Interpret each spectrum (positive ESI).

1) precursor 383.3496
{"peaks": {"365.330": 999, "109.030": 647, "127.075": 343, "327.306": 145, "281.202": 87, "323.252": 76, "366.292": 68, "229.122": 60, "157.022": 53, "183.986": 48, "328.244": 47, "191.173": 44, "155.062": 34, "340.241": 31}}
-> Ion formula probably C24H47O3+. A better scan would help confirm this. Retention time: 29.6 min.

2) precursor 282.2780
{"peaks": {"282.279": [999, "precursor"], "265.252": [258, "C18H33O+ (loss of NH3)"], "247.241": [245, "C18H31+ (loss of H2O + NH3)"], "97.101": [72, "C7H13+"], "135.117": [63, "C10H15+"], "149.132": [60, "C11H17+"], "114.091": [56, "C6H12NO+"], "111.117": [52, "C8H15+"], "128.107": [51, "C7H14NO+"], "95.085": [50, "C7H11+"], "109.101": [43, "C8H13+"], "163.148": 41, "121.101": [39, "C9H13+"], "142.122": [39, "C8H16NO+"]}}
-> A weak lead: FA 18:1 amide, C18H35NO, [M+H]+. Retention time: 29.1 min.

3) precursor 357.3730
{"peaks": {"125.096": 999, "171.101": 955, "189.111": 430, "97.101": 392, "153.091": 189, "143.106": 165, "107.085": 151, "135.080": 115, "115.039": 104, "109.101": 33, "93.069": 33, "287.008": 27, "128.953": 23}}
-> Fragments with one fitting formula: 143.106 C8H15O2+, 135.080 C9H11O+, 125.096 C8H13O+, 115.039 C5H7O3+, 107.085 C8H11+, 97.101 C7H13+. No formula scored well. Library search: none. Retention time: 29.8 min.

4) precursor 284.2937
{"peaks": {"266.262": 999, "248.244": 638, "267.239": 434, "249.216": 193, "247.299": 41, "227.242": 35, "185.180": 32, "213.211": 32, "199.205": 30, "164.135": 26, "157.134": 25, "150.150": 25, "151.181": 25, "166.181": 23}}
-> Ion formula probably C18H38NO+. A better scan would help confirm this. Retention time: 30.0 min.

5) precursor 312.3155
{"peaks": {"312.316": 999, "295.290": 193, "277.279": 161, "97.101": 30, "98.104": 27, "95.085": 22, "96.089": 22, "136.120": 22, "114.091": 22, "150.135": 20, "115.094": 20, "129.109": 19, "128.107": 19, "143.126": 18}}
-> Mass differences fit NH3 to 295.290, H2O + NH3 to 277.279. Fragments with one fitting formula: 97.101 C7H13+, 95.085 C7H11+. No formula scored well. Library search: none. Retention time: 29.6 min.

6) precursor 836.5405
{"peaks": {"651.511": [999, "C39H72O5P+"], "818.619": 364, "777.480": 190, "695.556": [169, "C45H75O5+"], "749.507": [131, "C43H74O8P+ (loss of C3H5NO2)"], "793.504": 113, "738.641": 94, "652.143": 94, "800.632": 47, "819.284": 32, "778.545": 30, "496.201": 28, "341.275": 27, "780.311": 25}}
-> Ion formula C46H79NO10P+; adduct and structure open. A better scan would help confirm this. Retention time: 29.8 min.

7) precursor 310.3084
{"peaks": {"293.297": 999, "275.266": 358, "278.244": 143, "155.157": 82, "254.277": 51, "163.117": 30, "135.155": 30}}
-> Ion formula probably C20H40NO+. A better scan would help confirm this. Some main peaks are unassigned, so the spectrum may be mixed. Retention time: 29.0 min.

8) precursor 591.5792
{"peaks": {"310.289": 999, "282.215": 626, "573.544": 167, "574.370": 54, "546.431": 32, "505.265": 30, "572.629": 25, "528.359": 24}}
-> Ion formula probably C38H75N2O2+. A better scan would help confirm this. Retention time: 29.9 min.

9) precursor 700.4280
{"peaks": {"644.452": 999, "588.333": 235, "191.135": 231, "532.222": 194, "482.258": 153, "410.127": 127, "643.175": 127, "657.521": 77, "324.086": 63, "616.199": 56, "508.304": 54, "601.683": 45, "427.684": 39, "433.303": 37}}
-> Ion formula probably C42H58N3O6+. Another ion of the same compound would help confirm this. Some main peaks are unassigned, so the spectrum may be mixed. Retention time: 29.5 min.

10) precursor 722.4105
{"peaks": {"532.303": 999, "533.290": [289, "C33H41O6+"], "213.154": 32}}
-> [M+Na]+ of C42H57N3O6; best candidate, uncertain: Antioxidant TH-1790, Cc1cc(C(C)(C)C)c(O)c(C)c1Cn1c(=O)n(Cc2c(C)cc(C(C)(C)C)c(O)c2C)c(=O)n(Cc2c(C)cc(C(C)(C)C)c(O)c2C)c1=O. Likely class: Benzene and substituted derivatives. A better scan would help confirm this. Retention time: 29.4 min.
Ranked candidates for C42H57N3O6 [M+Na]+: Antioxidant TH-1790, Cc1cc(C(C)(C)C)c(O)c(C)c1Cn1c(=O)n(Cc2c(C)cc(C(C)(C)C)c(O)c2C)c(=O)n(Cc2c(C)cc(C(C)(C)C)c(O)c2C)c1=O: 53%; CCc1cc(Cn2c(=O)n(Cc3cc(CC)c(O)c(C(C)(C)C)c3)c(=O)n(Cc3cc(CC)c(O)c(C(C)(C)C)c3)c2=O)cc(C(C)(C)C)c1O: 3%; CC(C)c1cc(Cn2c(=O)n(Cc3cc(C(C)C)c(O)c(C(C)C)c3)c(=O)n(Cc3cc(C(C)C)c(O)c(C(C)C)c3)c2=O)cc(C(C)C)c1O: 3%; none of these: 41%

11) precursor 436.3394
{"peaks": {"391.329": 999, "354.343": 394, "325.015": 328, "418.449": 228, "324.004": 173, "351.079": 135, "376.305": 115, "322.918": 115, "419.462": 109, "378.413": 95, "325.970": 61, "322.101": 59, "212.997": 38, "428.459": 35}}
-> Ion formula probably C26H46NO4+. A better scan would help confirm this. Some main peaks are unassigned, so the spectrum may be mixed. Retention time: 30.0 min.

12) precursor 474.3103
{"peaks": {"362.187": [999, "C20H29NO3P+"], "418.249": [348, "C24H37NO3P+ (loss of C4H8)"], "325.309": 211, "306.124": [126, "C16H21NO3P+"], "474.313": [35, "precursor"]}}
-> Ion formula probably C28H45NO3P+. Likely class: Benzene and substituted derivatives. A better scan would help confirm this. Retention time: 29.3 min.
Ranked candidates for C28H44NO3P [M+H]+: CC(C)(C)c1ccc(OP(N)(=O)Oc2ccc(C(C)(C)C)cc2C(C)(C)C)c(C(C)(C)C)c1 (in silico): 11%; none of these: 89%

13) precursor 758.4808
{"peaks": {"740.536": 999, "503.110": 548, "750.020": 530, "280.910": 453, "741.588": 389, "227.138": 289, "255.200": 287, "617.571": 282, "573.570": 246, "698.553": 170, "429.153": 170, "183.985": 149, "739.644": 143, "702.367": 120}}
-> Ion formula probably C44H64N5O6+. Another ion of the same compound would help confirm this. Some main peaks are unassigned, so the spectrum may be mixed. Retention time: 29.4 min.

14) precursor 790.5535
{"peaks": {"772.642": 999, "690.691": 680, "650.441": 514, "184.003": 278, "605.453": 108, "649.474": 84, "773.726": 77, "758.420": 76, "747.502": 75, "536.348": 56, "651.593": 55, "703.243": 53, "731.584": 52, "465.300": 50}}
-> Ion formula probably C42H81NO10P+. A better scan would help confirm this. Some main peaks are unassigned, so the spectrum may be mixed. Retention time: 29.2 min.

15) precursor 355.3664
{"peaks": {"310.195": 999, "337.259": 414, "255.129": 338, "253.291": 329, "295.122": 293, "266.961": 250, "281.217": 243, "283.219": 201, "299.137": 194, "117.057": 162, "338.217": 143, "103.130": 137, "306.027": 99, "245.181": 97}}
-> Reads as siloxane background ion. A better scan would help confirm this. Retention time: 29.5 min.

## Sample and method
Organism or sample type: Mus musculus
Acquired on: LTQ Orbitrap Velos
Sample: extract: MPLEx chloroform/methanol, lipid phase; strain: C57BL/6J; material: brain cortex; treatment: wild-type West Nile virus; method: LC-MS/MS lipidomics, positive mode, C18 150 mm; time: 6 days
Data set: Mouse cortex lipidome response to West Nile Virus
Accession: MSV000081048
